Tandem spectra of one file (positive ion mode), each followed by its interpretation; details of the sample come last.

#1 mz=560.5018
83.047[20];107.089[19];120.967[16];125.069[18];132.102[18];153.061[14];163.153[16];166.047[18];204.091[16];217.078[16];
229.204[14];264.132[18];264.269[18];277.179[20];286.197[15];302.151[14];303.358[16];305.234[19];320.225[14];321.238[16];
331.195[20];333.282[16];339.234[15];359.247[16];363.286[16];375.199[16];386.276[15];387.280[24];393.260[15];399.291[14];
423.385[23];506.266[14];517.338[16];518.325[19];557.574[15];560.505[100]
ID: Ion formula C34H67NNaO3+; adduct and structure open. This ion alone may not settle the call. Much of the strong signal is not assigned to this ion. It comes off at 537 s.

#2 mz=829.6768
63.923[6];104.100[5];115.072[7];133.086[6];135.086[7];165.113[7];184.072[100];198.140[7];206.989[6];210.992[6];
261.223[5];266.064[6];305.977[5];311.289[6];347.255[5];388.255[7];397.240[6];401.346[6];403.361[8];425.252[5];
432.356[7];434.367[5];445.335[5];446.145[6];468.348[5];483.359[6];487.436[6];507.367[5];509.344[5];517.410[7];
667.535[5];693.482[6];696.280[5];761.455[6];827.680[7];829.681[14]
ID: Ion formula probably C47H94N2O7P+. (p = 0.57). It comes off at 585 s.
Peak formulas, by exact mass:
829.681 C47H94N2O7P+ precursor
667.535 C35H76N2O7P+
483.359 C28H52O4P+
261.223 C18H29O+
184.072 C5H15NO4P+

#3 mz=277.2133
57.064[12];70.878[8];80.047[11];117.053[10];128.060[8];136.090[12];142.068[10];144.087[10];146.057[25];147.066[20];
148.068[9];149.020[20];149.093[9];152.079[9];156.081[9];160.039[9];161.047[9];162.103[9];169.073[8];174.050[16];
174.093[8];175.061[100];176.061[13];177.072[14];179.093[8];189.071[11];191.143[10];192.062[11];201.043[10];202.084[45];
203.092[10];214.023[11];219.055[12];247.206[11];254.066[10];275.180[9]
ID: Formula: undetermined. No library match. It comes off at 661 s.

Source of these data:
Source: Pseudomonas aeruginosa
MS platform: maXis
Run details: treatment: bicarbonate; strain: PAO1
Data set: Bicarbonate and Pseudomonas 3D
